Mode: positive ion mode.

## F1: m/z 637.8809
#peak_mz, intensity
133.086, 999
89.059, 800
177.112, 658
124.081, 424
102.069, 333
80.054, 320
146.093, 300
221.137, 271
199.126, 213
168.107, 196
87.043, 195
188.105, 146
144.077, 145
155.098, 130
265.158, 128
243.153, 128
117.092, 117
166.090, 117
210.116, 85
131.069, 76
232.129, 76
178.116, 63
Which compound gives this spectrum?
Fragments with one fitting formula: 117.092 C6H13O2+, 89.059 C4H9O2+, 87.043 C4H7O2+. Possible markers: 89.059 (polyethylene glycol unit). Elutes at 4.4 min.

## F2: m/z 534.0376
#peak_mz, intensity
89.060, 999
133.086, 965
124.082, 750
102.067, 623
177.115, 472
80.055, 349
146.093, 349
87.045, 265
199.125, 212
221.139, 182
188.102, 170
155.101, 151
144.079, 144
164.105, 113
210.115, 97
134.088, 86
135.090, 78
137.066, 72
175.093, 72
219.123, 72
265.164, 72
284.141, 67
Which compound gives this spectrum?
Fragments with one fitting formula: 89.060 C4H9O2+, 87.045 C4H7O2+. Possible markers: 89.060 (polyethylene glycol unit). Elutes at 4.3 min.

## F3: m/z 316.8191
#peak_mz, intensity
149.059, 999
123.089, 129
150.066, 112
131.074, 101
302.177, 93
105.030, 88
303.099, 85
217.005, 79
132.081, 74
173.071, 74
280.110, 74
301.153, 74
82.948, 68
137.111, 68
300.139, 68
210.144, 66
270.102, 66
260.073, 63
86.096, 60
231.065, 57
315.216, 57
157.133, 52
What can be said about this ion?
Fragments with one fitting formula: 86.096 C5H12N+. Elutes at 2.6 min.

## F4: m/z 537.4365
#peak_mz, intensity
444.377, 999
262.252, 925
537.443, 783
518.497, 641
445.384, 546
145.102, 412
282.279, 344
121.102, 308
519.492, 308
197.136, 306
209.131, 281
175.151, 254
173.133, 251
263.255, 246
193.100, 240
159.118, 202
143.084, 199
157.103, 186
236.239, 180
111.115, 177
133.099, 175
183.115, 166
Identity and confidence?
Fragments with one fitting formula: 173.133 C13H17+, 159.118 C12H15+, 121.102 C9H13+. Elutes at 9.3 min.

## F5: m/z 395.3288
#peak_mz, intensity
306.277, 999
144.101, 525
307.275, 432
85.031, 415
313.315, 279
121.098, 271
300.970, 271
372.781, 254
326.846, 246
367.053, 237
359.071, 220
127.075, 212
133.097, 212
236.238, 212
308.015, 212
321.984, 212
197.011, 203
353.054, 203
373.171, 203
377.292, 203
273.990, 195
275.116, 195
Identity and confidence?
Tentative composition C23H43N2O3+. This scan alone may not settle the call. Elutes at 5.5 min.

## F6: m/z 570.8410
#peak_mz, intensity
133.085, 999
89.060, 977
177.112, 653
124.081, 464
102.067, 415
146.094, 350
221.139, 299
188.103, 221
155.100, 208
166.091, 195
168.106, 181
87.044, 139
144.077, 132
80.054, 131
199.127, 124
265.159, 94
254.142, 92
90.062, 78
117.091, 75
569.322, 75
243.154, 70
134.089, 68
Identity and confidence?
Fragments with one fitting formula: 89.060 C4H9O2+, 87.044 C4H7O2+. Possible markers: 89.060 (polyethylene glycol unit). Elutes at 4.3 min.

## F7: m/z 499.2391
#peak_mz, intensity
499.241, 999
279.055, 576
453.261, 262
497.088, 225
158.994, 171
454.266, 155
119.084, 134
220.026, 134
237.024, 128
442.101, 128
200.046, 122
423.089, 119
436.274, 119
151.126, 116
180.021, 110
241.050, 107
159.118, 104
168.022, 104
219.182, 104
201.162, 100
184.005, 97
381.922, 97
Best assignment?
Fragments with one fitting formula: 159.118 C12H15+. Elutes at 4.6 min.

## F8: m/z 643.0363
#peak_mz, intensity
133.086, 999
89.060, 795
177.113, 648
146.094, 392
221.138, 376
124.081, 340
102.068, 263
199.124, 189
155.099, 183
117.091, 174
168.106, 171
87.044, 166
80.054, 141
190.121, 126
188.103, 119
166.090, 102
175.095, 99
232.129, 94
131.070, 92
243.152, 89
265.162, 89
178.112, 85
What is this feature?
Fragments with one fitting formula: 89.060 C4H9O2+, 87.044 C4H7O2+. Possible markers: 89.060 (polyethylene glycol unit). Elutes at 4.4 min.

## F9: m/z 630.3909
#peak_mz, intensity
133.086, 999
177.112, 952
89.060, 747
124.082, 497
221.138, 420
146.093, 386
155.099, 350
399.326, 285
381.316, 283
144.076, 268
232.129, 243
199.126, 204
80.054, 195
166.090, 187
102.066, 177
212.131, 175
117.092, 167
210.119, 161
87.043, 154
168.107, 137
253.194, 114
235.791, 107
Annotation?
Fragments with one fitting formula: 117.092 C6H13O2+, 89.060 C4H9O2+, 87.043 C4H7O2+. Possible markers: 89.060 (polyethylene glycol unit). Elutes at 4.2 min.

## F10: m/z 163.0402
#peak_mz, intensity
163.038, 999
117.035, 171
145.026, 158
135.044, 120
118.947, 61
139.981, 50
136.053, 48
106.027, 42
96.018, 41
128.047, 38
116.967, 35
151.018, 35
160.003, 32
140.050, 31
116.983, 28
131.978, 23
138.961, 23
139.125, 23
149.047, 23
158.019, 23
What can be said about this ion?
C9H7O3+; most likely C9H6O3 as [M+H]+. No structure assigned. Elutes at 1.9 min.

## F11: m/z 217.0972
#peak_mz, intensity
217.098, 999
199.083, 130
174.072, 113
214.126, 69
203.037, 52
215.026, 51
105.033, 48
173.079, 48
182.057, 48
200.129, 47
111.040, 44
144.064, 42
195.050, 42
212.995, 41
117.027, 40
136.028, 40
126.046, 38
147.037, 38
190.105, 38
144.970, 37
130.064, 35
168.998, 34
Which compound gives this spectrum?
Tentative composition C12H13N2O2+. Elutes at 2.7 min.

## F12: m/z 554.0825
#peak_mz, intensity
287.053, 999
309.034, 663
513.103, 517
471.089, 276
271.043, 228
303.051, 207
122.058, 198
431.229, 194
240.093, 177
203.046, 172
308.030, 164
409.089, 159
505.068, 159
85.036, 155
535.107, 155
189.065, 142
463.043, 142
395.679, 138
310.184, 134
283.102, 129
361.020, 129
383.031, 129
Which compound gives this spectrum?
No annotation. Elutes at 3.1 min.

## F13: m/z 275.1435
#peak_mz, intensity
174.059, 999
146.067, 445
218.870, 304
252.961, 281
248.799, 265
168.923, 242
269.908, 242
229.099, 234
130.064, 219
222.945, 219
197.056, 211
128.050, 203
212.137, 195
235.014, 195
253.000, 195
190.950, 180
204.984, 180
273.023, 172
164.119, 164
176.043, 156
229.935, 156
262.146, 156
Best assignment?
No confident match or formula. Elutes at 2.5 min.

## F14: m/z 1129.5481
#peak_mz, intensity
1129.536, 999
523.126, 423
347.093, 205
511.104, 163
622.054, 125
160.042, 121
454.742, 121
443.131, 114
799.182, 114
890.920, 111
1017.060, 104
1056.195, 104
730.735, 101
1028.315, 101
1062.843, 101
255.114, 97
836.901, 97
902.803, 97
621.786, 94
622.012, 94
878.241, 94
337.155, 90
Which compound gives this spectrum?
Composition C53H86NaO24+; not identified further. This ion alone may not settle the call. Elutes at 3.7 min.

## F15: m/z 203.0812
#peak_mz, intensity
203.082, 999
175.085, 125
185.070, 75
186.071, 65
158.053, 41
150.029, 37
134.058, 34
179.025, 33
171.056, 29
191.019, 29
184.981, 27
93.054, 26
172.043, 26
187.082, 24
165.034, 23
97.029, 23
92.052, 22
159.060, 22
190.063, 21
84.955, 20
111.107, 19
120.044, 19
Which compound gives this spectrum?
C11H11N2O2+; most likely C11H10N2O2 as [M+H]+. No structure assigned. Elutes at 2.3 min.

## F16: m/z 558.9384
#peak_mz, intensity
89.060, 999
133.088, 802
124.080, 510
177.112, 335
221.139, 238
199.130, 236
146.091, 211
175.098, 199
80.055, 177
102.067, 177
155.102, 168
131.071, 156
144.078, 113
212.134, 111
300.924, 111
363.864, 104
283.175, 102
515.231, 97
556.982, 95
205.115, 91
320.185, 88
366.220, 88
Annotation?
Fragments with one fitting formula: 131.071 C6H11O3+, 89.060 C4H9O2+. Possible markers: 89.060 (polyethylene glycol unit). Elutes at 4.2 min.

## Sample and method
Organism or sample type: Homo sapiens
Acquired on: impact
Sample: method: C18 reverse phase, ESI positive, Maxis Impact HD; material: feces; time: day 18; clinical group: healthy; extract: ethanol-water (9:1)
Project: Malawi Legume Study
